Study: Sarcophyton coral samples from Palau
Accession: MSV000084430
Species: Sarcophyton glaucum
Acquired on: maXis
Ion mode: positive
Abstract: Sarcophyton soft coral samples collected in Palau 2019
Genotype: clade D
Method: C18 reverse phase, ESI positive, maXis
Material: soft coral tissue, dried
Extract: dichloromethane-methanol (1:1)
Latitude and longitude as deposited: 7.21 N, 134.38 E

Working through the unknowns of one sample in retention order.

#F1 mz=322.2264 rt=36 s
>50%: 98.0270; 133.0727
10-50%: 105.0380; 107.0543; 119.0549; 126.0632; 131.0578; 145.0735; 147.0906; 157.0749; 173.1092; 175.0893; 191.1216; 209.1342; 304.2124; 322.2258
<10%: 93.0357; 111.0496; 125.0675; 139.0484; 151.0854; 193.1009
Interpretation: No confident formula. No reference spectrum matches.

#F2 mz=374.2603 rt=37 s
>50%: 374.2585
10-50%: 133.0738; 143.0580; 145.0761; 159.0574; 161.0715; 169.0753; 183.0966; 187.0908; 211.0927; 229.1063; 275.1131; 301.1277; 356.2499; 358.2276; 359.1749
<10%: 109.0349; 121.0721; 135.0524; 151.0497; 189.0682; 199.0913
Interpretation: Precursor loses H2O to 356.2499. No confident formula. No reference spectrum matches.

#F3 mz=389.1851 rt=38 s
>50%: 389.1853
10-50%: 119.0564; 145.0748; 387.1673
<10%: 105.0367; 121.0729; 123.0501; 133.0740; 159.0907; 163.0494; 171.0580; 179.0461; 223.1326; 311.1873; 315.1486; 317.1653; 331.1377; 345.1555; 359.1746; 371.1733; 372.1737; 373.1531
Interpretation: Precursor loses H2O to 371.1733, CH2O to 359.1746. No confident formula. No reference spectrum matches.

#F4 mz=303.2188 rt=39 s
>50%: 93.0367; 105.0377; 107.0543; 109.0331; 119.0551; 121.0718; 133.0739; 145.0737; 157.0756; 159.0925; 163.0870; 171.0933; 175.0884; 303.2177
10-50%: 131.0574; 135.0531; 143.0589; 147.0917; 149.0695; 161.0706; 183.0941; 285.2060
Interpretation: No confident formula. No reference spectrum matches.

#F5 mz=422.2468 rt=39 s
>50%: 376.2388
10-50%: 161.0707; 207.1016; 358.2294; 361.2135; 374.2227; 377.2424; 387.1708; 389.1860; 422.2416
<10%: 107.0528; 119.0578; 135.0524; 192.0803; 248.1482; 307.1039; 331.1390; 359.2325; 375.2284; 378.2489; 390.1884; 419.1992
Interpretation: Precursor loses CH2O2 + H2O to 358.2294. No confident formula. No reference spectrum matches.

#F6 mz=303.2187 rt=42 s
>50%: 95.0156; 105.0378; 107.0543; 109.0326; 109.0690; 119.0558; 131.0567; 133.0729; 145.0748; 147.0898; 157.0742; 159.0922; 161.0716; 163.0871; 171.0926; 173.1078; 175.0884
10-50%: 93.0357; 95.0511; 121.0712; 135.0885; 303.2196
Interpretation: No confident formula. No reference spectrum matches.

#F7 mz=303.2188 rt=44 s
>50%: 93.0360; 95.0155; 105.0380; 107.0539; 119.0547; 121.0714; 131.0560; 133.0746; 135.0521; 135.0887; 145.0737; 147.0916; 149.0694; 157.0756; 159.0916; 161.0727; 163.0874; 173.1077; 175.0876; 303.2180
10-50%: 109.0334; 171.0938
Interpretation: No confident formula. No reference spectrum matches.

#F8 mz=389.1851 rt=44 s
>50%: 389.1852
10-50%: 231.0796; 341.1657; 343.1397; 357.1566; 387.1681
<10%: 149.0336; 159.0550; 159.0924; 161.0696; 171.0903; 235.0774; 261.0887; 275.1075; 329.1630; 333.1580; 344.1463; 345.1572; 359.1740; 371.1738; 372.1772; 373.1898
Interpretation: Precursor loses H2O to 371.1738, CH2O to 359.1740, C2H4O2 to 329.1630. No confident formula. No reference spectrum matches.

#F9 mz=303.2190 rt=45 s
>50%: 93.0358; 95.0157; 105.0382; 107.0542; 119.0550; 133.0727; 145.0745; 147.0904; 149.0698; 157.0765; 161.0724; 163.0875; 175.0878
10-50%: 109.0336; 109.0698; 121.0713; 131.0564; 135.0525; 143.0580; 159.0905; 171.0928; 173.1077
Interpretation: No confident formula. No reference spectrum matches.

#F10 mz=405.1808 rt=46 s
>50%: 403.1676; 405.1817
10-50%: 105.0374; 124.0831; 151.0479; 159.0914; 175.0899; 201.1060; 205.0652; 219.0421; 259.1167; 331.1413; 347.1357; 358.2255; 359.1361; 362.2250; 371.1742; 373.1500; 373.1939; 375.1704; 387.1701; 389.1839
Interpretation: Ion formula probably C24H25N2O4+. This scan alone may not settle the call.

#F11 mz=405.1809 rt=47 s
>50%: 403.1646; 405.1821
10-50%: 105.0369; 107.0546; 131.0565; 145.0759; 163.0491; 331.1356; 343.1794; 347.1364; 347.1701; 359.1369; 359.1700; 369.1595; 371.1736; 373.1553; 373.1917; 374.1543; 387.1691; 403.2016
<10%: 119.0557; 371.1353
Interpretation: Ion formula probably C24H25N2O4+. This scan alone may not settle the call.

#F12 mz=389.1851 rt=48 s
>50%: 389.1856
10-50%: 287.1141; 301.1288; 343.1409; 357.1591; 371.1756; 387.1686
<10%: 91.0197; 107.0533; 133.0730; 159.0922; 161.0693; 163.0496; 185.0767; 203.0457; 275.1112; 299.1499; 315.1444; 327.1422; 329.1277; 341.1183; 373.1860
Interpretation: Ion formula probably C24H25N2O3+. Possibly formed in the source.

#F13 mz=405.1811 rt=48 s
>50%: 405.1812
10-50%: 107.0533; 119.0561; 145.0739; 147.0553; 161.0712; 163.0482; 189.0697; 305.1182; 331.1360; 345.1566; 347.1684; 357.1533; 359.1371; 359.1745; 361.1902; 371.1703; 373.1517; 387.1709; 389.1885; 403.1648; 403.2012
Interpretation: Ion formula probably C24H25N2O4+. This scan alone may not settle the call.

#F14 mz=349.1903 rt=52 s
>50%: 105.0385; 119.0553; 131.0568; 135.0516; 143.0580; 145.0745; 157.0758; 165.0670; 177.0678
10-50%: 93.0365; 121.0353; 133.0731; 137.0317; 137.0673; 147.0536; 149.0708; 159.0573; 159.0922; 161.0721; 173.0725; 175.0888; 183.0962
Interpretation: No confident formula. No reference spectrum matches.

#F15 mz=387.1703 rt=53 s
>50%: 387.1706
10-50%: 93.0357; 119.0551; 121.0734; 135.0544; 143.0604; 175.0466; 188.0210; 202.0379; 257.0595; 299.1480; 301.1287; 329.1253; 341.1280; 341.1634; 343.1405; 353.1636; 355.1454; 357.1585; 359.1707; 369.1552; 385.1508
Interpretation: Ion formula probably C24H23N2O3+. This scan alone may not settle the call.

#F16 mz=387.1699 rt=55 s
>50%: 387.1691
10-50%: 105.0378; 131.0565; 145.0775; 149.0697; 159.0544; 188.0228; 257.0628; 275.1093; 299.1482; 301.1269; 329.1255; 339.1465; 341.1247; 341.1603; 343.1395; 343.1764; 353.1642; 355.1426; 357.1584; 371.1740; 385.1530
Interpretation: Ion formula probably C24H23N2O3+. This scan alone may not settle the call.

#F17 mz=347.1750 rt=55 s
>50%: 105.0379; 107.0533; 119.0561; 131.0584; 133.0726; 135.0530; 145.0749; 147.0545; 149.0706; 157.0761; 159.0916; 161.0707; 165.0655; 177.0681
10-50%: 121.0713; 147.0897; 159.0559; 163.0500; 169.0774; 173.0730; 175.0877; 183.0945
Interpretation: No confident formula. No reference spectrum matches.

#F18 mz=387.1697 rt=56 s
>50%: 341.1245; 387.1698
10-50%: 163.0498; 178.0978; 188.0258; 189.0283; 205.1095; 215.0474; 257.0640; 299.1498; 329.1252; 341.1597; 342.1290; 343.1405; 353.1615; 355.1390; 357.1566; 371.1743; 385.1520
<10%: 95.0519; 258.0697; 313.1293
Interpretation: Likely calcium adduct ion: CaC18H30NO4Na+. (p = 0.61)

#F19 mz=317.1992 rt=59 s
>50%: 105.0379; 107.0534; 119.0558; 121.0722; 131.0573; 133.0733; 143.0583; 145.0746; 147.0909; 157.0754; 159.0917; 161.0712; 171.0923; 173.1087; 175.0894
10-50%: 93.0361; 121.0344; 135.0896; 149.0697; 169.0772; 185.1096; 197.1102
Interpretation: No confident formula. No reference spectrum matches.

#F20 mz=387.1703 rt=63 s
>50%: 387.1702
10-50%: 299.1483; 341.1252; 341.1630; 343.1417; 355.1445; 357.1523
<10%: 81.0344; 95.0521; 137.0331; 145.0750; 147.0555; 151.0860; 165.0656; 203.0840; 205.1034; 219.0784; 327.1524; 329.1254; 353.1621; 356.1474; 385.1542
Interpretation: Precursor loses CH4O to 355.1445, CH2O2 to 341.1630. No confident formula. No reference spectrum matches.

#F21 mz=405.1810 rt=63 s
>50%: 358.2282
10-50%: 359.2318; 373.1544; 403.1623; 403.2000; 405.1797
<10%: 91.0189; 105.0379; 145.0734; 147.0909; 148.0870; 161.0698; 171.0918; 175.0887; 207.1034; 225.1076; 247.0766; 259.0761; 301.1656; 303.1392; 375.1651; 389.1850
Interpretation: Ion formula probably C24H25N2O4+. This scan alone may not settle the call. Much of the strong signal is not assigned to this ion.

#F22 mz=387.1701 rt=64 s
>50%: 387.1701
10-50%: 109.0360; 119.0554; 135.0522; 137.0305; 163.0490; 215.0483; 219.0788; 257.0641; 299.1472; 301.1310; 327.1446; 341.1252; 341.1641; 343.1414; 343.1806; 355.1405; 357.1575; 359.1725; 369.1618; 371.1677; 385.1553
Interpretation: Precursor loses CO2 to 343.1806, CH2O2 to 341.1641. No confident formula. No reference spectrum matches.
